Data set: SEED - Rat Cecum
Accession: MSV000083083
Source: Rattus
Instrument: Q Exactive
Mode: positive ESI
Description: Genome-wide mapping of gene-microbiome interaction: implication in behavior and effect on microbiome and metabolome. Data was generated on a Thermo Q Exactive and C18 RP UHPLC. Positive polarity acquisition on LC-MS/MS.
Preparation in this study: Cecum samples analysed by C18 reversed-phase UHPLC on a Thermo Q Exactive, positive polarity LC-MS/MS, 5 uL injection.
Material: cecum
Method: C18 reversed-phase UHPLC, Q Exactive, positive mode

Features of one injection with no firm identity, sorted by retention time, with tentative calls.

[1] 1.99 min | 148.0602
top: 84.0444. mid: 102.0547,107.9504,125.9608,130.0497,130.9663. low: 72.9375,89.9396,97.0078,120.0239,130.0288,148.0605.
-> Neutral losses: H2O to 130.0497, CH2O2 to 102.0547, CH2O2 + H2O to 84.0444. [M+H]+ of C5H9NO4, probably glutamic acid, NC(CCC(=O)O)C(=O)O. A better scan would help confirm this.
Chance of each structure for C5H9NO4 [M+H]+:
glutamic acid, NC(CCC(=O)O)C(=O)O, p=88%
other, p=12%

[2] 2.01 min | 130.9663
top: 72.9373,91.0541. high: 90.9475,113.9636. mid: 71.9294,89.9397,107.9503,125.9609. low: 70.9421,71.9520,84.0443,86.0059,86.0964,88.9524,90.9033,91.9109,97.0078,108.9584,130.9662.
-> Likely inorganic or metal-containing ion.

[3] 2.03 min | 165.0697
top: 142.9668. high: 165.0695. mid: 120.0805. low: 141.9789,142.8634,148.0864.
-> No confident formula. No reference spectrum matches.

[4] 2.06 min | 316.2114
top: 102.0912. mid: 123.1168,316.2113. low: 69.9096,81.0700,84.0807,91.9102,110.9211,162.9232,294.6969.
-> C16H30NO5+; most likely C16H29NO5 as [M+H]+. No structure assigned.
Chance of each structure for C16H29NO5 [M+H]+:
COC(=O)CCC(=O)OCCN1C(C)(C)CC(O)CC1(C)C, p=11%
CC1(C)CC(OC(=O)CCCC(=O)O)CC(C)(C)N1CCO (in silico), p=3%
COC(=O)CCC(=O)OC1CC(C)(C)N(CCO)C(C)(C)C1 (in silico), p=3%
other, p=83%

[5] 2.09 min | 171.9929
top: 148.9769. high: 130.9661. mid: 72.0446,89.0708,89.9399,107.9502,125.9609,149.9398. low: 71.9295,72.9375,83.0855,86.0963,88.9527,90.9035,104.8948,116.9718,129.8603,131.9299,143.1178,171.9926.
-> Likely inorganic or metal-containing ion.

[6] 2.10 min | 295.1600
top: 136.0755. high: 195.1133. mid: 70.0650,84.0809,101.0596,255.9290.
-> Small ions: 136.0755 C8H10NO+, 84.0809 C5H10N+, 70.0650 C4H8N+. Commonly read as 136.0755 (tyrosine immonium), 84.0809 (lysine or pipecolate immonium), 70.0650 (proline immonium), though other structures fit. No confident formula. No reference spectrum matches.

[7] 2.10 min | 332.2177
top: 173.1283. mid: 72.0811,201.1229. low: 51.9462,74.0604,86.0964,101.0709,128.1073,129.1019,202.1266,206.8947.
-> Assigned ions: 201.1229 C9H17N2O3+, 173.1283 C8H17N2O2+, 129.1019 C6H13N2O+, 72.0811 C4H10N+. C15H30N3O5+; most likely C15H29N3O5 as [M+H]+. No structure assigned.
Chance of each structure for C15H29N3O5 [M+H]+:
Thr-Val-Leu, CC(C)CC(NC(=O)C(NC(=O)C(N)C(C)O)C(C)C)C(=O)O, p=21%
Thr-Val-Ile, CCC(C)C(NC(=O)C(NC(=O)C(N)C(C)O)C(C)C)C(=O)O, p=9%
other, p=70%

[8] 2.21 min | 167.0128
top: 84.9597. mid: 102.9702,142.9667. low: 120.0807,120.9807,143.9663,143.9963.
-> Reads as calcium adduct ion (CaC5H7N2O2+).

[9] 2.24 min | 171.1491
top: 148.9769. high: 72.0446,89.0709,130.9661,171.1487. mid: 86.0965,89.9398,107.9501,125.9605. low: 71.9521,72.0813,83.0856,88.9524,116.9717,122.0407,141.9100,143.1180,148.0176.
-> Assigned ions: 89.0709 C3H9N2O+, 86.0965 C5H12N+, 72.0813 C4H10N+, 72.0446 C3H6NO+. Tentative composition C9H19N2O+. Much of the strong signal is not assigned to this ion.

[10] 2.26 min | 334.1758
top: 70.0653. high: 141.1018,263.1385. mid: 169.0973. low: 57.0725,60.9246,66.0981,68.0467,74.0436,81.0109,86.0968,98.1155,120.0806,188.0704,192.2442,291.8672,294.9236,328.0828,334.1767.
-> Assigned ions: 263.1385 C14H19N2O3+, 188.0704 C11H10NO2+, 169.0973 C8H13N2O2+, 141.1018 C7H13N2O+, 120.0806 C8H10N+, 70.0653 C4H8N+. [M+H]+ of C17H23N3O4; probably Ala-Pro-Phe, CC(N)C(=O)N1CCCC1C(=O)NC(Cc1ccccc1)C(=O)O or a near isomer. Likely class: Polypeptides.
Chance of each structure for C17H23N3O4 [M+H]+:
Ala-Pro-Phe, CC(N)C(=O)N1CCCC1C(=O)NC(Cc1ccccc1)C(=O)O, p=75%
other, p=25%

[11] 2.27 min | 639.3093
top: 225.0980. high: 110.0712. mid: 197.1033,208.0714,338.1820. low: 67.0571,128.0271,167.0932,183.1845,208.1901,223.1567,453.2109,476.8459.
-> Fragment formulas: 338.1820 C15H24N5O4+, 225.0980 C9H13N4O3+, 208.0714 C9H10N3O3+, 197.1033 C8H13N4O2+, 167.0932 C7H11N4O+, 110.0712 C5H8N3+. Tentative composition C27H43N8O10+.

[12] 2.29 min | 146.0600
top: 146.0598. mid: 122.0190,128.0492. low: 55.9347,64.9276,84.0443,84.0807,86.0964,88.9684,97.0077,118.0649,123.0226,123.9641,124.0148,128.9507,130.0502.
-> Neutral losses: H2O to 128.0492, CO to 118.0649. Fragments: 128.0492 C9H6N+, 118.0649 C8H8N+. The ion is C9H8NO+.

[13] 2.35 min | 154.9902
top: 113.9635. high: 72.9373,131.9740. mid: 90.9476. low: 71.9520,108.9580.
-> Likely inorganic or metal-containing ion.

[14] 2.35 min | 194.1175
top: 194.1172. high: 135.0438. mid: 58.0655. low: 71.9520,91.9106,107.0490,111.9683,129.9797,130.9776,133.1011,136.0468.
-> Neutral losses: C3H9N to 135.0438. Fragment formulas: 135.0438 C8H7O2+, 58.0655 C3H8N+. Tentatively (4-carboxyphenyl)methyl-trimethylazanium, C[N+](C)(C)Cc1ccc(C(=O)O)cc1 (C11H16NO2, [M]+).
Chance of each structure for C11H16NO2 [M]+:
(4-carboxyphenyl)methyl-trimethylazanium, C[N+](C)(C)Cc1ccc(C(=O)O)cc1, p=57%
(3-carboxyphenyl)methyl-trimethylazanium, C[N+](C)(C)Cc1cccc(C(=O)O)c1, p=6%
other, p=37%

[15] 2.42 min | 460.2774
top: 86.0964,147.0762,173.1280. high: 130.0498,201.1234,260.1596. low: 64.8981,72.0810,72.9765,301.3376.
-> Main product ions: 260.1596 C11H22N3O4+, 201.1234 C9H17N2O3+, 173.1280 C8H17N2O2+, 147.0762 C5H11N2O3+, 130.0498 C5H8NO3+, 86.0964 C5H12N+. C20H38N5O7+; most likely C20H37N5O7 as [M+H]+. No structure assigned.

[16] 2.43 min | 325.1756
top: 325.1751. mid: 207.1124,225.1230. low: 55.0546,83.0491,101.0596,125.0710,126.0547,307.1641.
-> Neutral losses: H2O to 307.1641. Tentative composition C16H25N2O5+. A better scan would help confirm this.
